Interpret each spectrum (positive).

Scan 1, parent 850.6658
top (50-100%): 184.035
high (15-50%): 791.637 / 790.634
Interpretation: Best ion formula, uncertain: C50H93NO7P+. A better scan would help confirm this. Much of the strong signal is not assigned to this ion. tR 23.0 min.

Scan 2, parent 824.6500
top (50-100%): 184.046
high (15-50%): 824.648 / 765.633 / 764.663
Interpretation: Ion formula C48H91NO7P+; adduct and structure open. A better scan would help confirm this. tR 23.0 min.

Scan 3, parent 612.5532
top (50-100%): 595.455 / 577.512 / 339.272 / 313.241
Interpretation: Ion formula C37H74NO5+; adduct and structure open. tR 23.2 min.

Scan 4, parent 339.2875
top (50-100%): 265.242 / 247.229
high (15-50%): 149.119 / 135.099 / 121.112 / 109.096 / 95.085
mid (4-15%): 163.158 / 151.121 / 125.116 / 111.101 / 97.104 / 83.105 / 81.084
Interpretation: Ion formula C21H39O3+; adduct and structure open. A better scan would help confirm this. Much of the strong signal is not assigned to this ion. tR 23.3 min.

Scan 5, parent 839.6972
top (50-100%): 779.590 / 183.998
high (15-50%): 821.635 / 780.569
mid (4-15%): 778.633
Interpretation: Best ion formula, uncertain: C49H96N2O6P+. A better scan would help confirm this. Much of the strong signal is not assigned to this ion. tR 23.3 min.

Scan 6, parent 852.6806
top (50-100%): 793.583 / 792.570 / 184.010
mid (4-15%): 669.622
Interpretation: Best ion formula, uncertain: C50H95NO7P+. A better scan would help confirm this. Much of the strong signal is not assigned to this ion. tR 23.3 min.

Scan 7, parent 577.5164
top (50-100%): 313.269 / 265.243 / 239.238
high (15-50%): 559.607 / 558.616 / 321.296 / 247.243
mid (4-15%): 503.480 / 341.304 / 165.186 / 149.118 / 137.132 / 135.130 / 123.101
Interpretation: Best ion formula, uncertain: C37H69O4+. tR 23.4 min.

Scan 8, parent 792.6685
top (50-100%): 612.602
high (15-50%): 630.626 / 264.282
mid (4-15%): 614.592 / 600.604 [C41H78NO+]
Interpretation: Probably HexCer 42:2;O2, C48H91NO8, as [M+H-H2O]+. A better scan would help confirm this. tR 23.4 min.

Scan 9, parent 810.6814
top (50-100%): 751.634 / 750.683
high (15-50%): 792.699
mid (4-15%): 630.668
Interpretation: Best ion formula, uncertain: C48H92NO8+. A better scan would help confirm this. tR 23.4 min.

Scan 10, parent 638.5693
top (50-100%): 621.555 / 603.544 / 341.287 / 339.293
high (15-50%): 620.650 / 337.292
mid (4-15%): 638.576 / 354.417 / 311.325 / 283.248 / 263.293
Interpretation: Ion formula C39H76NO5+; adduct and structure open. Much of the strong signal is not assigned to this ion. tR 23.4 min.

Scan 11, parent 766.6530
top (50-100%): 586.628 [C41H80N+] / 264.311
high (15-50%): 604.650 / 588.641 [C41H82N+]
mid (4-15%): 574.627 [C40H80N+]
Interpretation: Likely formula C46H89NO8 ([M+H-H2O]+, ion C46H88NO7+). A better scan would help confirm this. tR 23.5 min.

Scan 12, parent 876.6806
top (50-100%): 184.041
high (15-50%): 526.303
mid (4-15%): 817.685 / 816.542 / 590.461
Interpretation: Best ion formula, uncertain: C52H95NO7P+. A better scan would help confirm this. Much of the strong signal is not assigned to this ion. tR 23.7 min.

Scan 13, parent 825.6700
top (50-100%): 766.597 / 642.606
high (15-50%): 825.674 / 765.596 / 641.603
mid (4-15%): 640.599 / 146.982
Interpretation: Probably SM 41:1;O2, C46H93N2O6P, as [M+Na]+. The selected precursor is its M+2 isotope peak. tR 23.7 min.

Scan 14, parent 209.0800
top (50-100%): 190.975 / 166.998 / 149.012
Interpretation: Ion formula C11H13O4+; adduct and structure open. A better scan would help confirm this. Much of the strong signal is not assigned to this ion. tR 23.8 min.

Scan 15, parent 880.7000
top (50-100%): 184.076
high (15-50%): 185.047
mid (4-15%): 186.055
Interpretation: Tentatively the lipid PC O-44:5 (C52H96NO7P, [M+H]+). The selected precursor is its M+2 isotope peak. tR 23.8 min.

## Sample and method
MS platform: LTQ Velos ETD
Sample: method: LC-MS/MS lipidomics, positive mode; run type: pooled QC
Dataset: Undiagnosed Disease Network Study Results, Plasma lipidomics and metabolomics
